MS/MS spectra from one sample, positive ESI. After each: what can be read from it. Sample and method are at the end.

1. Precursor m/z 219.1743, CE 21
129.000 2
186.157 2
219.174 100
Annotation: Ion formula C15H23O+; adduct and structure open. This scan alone may not settle the call. Eluted at 18.8 min.

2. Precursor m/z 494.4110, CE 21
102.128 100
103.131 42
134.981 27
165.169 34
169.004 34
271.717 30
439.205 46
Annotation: Tentative composition C30H54NO4+. What was isolated is the M+2 isotope of that ion. Eluted at 18.9 min.

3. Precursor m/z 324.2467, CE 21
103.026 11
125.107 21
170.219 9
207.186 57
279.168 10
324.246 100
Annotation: Tentative formulas, best first: C18H34N3S+, score 0.52. Assuming C18H34N3S+: peaks explained: 207.186 C13H23N2+, 125.107 C7H13N2+. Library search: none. Eluted at 19.6 min.

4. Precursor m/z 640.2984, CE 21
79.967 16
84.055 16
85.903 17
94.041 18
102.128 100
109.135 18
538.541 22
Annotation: Formula: undetermined. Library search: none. The spectrum may be mixed. Eluted at 19.9 min.

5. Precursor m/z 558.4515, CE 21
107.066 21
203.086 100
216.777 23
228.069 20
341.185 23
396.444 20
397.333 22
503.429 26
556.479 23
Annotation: Tentative formulas, best first: C35H60NO4+, score 0.20. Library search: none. Eluted at 19.9 min.

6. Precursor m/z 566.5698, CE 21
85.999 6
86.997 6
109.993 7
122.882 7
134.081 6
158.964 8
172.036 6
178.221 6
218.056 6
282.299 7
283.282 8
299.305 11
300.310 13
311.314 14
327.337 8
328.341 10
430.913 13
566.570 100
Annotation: Ion formula C36H73N2O2+; adduct and structure open. What was isolated is the M+1 isotope of that ion. Eluted at 20.0 min.

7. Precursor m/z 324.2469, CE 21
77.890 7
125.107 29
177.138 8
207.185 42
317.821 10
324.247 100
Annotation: Tentative formulas, best first: C18H34N3S+, score 0.49. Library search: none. Eluted at 20.4 min.

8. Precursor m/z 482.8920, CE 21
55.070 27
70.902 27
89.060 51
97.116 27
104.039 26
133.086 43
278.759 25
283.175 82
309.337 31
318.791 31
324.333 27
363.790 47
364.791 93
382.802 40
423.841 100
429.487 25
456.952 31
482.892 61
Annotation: Formula: undetermined. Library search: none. The spectrum may be mixed. Eluted at 21.1 min.

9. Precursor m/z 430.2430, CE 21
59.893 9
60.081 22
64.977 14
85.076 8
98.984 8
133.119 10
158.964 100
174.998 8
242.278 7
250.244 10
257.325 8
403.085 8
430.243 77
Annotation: Formula: undetermined. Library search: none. The spectrum may be mixed. Eluted at 21.7 min.

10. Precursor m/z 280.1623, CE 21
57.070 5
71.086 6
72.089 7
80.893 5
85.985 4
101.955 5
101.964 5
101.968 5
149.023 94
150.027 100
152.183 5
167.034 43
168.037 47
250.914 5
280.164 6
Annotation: Ion formula C16H23O4+; adduct and structure open. What was isolated is the M+1 isotope of that ion. Eluted at 21.7 min.

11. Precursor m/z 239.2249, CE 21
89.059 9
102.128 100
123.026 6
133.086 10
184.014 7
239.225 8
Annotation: Formula: undetermined. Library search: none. Eluted at 21.8 min.

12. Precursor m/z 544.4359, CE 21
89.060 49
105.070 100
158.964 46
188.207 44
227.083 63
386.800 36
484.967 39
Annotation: Tentative composition C34H58NO4+. Eluted at 21.8 min.

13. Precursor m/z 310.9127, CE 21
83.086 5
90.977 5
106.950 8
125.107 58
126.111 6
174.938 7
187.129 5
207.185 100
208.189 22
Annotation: Formula: undetermined. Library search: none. The spectrum may be mixed. Eluted at 22.0 min.

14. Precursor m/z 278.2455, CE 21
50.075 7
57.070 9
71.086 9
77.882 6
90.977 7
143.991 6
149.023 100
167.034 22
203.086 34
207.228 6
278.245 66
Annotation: Formula: undetermined. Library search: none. Eluted at 22.1 min.

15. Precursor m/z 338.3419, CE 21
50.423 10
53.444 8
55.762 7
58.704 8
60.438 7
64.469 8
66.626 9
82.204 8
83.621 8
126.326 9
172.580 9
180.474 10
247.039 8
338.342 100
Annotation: Tentative composition C22H44NO+. This scan alone may not settle the call. Eluted at 22.8 min.

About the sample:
Species: Homo sapiens; human cytomegalovirus
Acquired on: Thermo Orbitrap Exploris 240
Time: 72 hours post infection
Dose: 100 ug/mL
Material: cultured primary fibroblast cells
Strain: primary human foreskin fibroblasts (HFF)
Method: positive mode, reversed phase C18
Treatment: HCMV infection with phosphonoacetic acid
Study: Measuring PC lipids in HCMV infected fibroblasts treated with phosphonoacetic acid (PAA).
